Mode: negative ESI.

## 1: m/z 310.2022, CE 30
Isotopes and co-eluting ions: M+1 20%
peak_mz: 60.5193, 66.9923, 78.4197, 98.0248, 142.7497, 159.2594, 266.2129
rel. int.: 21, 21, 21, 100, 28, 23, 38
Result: Best ion formula, uncertain: C17H28NO4-. Confidence 0.83. Retention time: 1419 s.
Assigned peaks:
  98.0248: C4H4NO2-
  266.2129: C16H28NO2- (CO2 lost)
Chance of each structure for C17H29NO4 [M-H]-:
  N-[(3S)-2,6-dioxooxan-3-yl]dodecanamide, CCCCCCCCCCCC(=O)NC1CCC(=O)OC1=O (0.18)
  none of these (0.82)

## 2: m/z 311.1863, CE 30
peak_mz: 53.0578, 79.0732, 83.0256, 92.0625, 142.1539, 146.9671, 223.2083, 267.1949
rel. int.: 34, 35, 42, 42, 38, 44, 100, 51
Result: Best ion formula, uncertain: C17H27O5-. The spectrum may be mixed. Retention time: 1419 s.

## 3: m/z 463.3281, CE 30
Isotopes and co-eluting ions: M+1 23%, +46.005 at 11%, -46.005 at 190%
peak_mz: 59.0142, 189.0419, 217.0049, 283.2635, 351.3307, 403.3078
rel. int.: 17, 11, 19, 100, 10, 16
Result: Best ion formula, uncertain: C24H47O8-. This ion alone may not settle the call. Confidence 0.80. Retention time: 1419 s.
Assigned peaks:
  59.0142: C2H3O2-
  283.2635: C18H35O2- (C6H12O6 lost)

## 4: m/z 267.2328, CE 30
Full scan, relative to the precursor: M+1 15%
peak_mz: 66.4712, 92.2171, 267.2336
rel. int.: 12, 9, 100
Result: Best ion formula, uncertain: C17H31O2-. A better scan would help confirm this. Retention time: 1419 s.

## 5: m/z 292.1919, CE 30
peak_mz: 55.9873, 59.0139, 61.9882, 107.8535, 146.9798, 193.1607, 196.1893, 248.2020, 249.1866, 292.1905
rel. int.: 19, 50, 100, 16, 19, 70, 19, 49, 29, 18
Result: Best ion formula, uncertain: C17H26NO3-. This ion alone may not settle the call. Confidence 0.60. The spectrum may be mixed. Retention time: 1420 s.
Assigned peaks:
  59.0139: C2H3O2-
  193.1607: C13H21O- (C4H5NO2 lost)
  248.2020: C16H26NO- (CO2 lost)
  249.1866: C16H25O2- (HNCO lost)
  292.1905: C17H26NO3- (precursor)

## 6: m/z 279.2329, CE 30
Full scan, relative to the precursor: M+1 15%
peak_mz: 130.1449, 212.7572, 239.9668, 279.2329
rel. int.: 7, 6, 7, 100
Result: Composition C18H31O2-; not identified further. A better scan would help confirm this. Retention time: 1420 s.

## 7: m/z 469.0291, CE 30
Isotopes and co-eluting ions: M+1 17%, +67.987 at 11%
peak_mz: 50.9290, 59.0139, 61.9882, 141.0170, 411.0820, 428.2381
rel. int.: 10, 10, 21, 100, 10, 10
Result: Reads as salt cluster ion (C12H18O12Na5-). A better scan would help confirm this. Confidence 0.90. Retention time: 1421 s.

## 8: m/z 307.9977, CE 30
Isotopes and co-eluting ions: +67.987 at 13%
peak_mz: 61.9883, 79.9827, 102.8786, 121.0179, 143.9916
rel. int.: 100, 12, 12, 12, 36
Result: Reads as salt cluster ion (C6H9NO9Na3-). A better scan would help confirm this. Confidence 0.95. Retention time: 1421 s.

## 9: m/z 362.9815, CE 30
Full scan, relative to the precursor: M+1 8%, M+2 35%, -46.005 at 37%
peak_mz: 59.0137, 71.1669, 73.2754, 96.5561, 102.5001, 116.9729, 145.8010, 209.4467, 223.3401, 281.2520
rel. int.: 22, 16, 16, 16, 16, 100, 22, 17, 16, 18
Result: Reads as salt cluster ion (C8H12O8ClNa4-). Confidence 0.89. Retention time: 1422 s.

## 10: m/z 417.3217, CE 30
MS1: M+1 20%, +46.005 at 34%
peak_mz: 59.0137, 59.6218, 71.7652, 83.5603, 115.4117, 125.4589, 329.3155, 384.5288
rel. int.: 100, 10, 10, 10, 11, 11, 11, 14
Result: Composition C23H45O6-; not identified further. A better scan would help confirm this. Confidence 0.95. Retention time: 1424 s.
Assigned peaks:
  59.0137: C2H3O2-

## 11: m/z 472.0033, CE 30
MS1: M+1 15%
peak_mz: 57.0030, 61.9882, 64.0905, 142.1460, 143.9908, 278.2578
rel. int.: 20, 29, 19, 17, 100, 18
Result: Candidate ion formulas, none certain: C13H14NO16S- (47% of fragment height). Retention time: 1424 s.

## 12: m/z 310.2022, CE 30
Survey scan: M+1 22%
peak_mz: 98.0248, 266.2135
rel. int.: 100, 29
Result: Best ion formula, uncertain: C17H28NO4-. Confidence 0.62. Retention time: 1424 s.
Assigned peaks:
  98.0248: C4H4NO2-
  266.2135: C16H28NO2- (CO2 lost)

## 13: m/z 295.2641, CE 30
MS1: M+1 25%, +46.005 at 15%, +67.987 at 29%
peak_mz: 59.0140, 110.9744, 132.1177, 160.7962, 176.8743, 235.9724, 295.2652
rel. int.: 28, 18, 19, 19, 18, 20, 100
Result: Best ion formula, uncertain: C19H35O2-. A better scan would help confirm this. Retention time: 1424 s.

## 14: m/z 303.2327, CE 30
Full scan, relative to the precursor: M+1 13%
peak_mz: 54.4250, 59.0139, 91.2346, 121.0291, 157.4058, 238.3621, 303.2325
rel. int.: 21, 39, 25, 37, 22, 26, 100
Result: Best ion formula, uncertain: C20H31O2-. A better scan would help confirm this. Retention time: 1424 s.

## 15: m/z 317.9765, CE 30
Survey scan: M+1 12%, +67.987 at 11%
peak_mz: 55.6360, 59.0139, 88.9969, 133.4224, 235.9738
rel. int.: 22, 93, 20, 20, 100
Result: Reads as salt cluster ion (C6H11NO8PNaK-). A better scan would help confirm this. Confidence 0.93. Retention time: 1425 s.

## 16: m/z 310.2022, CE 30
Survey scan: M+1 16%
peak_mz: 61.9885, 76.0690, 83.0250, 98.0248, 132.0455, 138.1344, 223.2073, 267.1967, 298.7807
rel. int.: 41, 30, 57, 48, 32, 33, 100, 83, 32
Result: Composition C17H28NO4-; not identified further. A better scan would help confirm this. Confidence 0.91. Retention time: 1425 s.
Assigned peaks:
  98.0248: C4H4NO2-
  132.0455: C8H6NO- (C9H22O3 lost)
  223.2073: C15H27O- (C2HNO3 lost)
  267.1967: C16H27O3- (HNCO lost)

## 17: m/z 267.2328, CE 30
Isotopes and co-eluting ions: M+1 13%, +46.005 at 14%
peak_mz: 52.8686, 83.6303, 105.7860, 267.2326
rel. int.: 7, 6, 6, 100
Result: Best ion formula, uncertain: C17H31O2-. A better scan would help confirm this. Retention time: 1425 s.

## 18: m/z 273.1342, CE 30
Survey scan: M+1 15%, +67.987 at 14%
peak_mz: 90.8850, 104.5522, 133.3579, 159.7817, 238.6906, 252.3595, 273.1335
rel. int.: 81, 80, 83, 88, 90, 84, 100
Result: Best ion formula, uncertain: C13H21O6-. A better scan would help confirm this. Much of the strong signal is not assigned to this ion. Retention time: 1425 s.

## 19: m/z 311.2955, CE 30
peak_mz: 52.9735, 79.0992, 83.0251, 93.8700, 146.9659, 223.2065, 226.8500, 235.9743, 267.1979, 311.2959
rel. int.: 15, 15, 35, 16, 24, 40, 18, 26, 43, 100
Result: C20H39O2-; most likely C20H40O2 as [M-H]-. No structure assigned. The spectrum may be mixed. Retention time: 1425 s.

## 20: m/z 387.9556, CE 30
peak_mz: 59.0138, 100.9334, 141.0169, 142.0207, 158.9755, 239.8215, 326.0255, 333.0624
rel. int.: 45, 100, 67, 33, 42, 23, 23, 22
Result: Likely inorganic or metal-containing ion. A better scan would help confirm this. Confidence 0.78. The spectrum may be mixed. Retention time: 1425 s.

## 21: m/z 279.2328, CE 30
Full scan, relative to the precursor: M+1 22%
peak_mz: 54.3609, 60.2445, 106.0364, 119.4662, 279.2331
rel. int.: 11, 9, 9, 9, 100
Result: Composition C18H31O2-; not identified further. A better scan would help confirm this. Retention time: 1426 s.

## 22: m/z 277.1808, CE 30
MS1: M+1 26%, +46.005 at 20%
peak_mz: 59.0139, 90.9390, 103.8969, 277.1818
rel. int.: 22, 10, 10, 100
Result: C17H25O3-; most likely C17H26O3 as [M-H]-. No structure assigned. Confidence 0.75. Retention time: 1426 s.
Assigned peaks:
  59.0139: C2H3O2-
  277.1818: C17H25O3- (precursor)

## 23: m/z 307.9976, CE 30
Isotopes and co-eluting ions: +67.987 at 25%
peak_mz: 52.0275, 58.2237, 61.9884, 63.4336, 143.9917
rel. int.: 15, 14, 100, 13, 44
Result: Reads as salt cluster ion (C6H9NO9Na3-). A better scan would help confirm this. Confidence 0.95. Retention time: 1427 s.

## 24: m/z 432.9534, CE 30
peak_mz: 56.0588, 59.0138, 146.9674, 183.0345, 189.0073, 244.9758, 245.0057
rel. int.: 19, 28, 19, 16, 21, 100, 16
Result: Likely inorganic or metal-containing ion. A better scan would help confirm this. Confidence 0.78. Retention time: 1427 s.

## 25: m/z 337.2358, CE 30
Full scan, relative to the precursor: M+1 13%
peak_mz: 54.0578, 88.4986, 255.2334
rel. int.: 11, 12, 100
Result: Best ion formula, uncertain: C18H34NaO4-. This ion alone may not settle the call. Confidence 0.80. Retention time: 1428 s.
Assigned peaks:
  255.2334: C16H31O2- (C2H3NaO2 lost)

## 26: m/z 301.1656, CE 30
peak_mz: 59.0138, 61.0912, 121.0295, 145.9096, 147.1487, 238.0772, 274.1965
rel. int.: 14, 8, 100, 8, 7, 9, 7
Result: Best ion formula, uncertain: C15H25O6-. Confidence 0.65. The spectrum may be mixed. Retention time: 1428 s.
Assigned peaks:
  59.0138: C2H3O2-
  121.0295: C7H5O2- (C8H20O4 lost)

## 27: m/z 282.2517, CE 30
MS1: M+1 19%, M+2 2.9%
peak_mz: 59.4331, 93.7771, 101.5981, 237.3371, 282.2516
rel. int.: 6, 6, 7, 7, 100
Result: Best ion formula, uncertain: C18H33O2-. The selected precursor is its M+1 isotope peak. Retention time: 1429 s.

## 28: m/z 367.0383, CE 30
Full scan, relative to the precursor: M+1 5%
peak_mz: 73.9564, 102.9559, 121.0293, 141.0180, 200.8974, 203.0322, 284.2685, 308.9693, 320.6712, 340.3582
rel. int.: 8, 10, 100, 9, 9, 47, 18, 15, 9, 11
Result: Unassigned. Retention time: 1429 s.

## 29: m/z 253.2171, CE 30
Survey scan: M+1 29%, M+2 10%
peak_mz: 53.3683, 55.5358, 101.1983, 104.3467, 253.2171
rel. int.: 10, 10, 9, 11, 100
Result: Composition C16H29O2-; not identified further. A better scan would help confirm this. Retention time: 1429 s.

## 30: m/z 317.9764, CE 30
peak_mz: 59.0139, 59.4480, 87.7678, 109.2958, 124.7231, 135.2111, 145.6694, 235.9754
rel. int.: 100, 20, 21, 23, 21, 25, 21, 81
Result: Reads as salt cluster ion (C6H11NO8PNaK-). Confidence 0.95. Retention time: 1430 s.

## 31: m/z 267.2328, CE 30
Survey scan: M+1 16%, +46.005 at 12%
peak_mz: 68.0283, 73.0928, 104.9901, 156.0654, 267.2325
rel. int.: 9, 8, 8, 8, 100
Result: Best ion formula, uncertain: C17H31O2-. Retention time: 1431 s.

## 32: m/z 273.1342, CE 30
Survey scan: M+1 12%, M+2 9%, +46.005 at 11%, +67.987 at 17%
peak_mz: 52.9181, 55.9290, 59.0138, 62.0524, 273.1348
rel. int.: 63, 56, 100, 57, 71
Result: Best ion formula, uncertain: C13H21O6-. Much of the strong signal is not assigned to this ion. Retention time: 1431 s.

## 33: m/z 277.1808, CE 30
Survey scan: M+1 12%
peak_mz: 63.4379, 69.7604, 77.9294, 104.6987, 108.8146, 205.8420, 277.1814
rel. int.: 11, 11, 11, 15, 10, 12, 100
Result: Composition C17H25O3-; not identified further. A better scan would help confirm this. Retention time: 1431 s.

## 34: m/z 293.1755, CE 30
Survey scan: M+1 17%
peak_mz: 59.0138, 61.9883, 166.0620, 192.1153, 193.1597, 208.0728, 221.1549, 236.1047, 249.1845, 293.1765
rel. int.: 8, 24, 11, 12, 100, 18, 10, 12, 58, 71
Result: Composition C17H25O4-; not identified further. A better scan would help confirm this. Confidence 0.97. Retention time: 1432 s.
Assigned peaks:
  59.0138: C2H3O2-
  192.1153: C12H16O2-•
  193.1597: C13H21O- (C4H4O3 lost)
  221.1549: C14H21O2- (C3H4O2 lost)
  236.1047: C13H16O4-•
  293.1765: C17H25O4- (precursor)

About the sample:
Sample origin: Caenorhabditis elegans
MS platform: Thermo Orbitrap ID-X Tribrid
Study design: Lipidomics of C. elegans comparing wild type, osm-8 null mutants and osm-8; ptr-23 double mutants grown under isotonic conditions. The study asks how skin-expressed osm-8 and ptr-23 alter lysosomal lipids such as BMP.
Method: negative mode lipidomics, C18
Medium: NGM plates with OP50, 51 mM NaCl
Genotype: osm-8(dr170) mutant
Material: whole worms (day 1 adults)
Time: day 1 adult
Title: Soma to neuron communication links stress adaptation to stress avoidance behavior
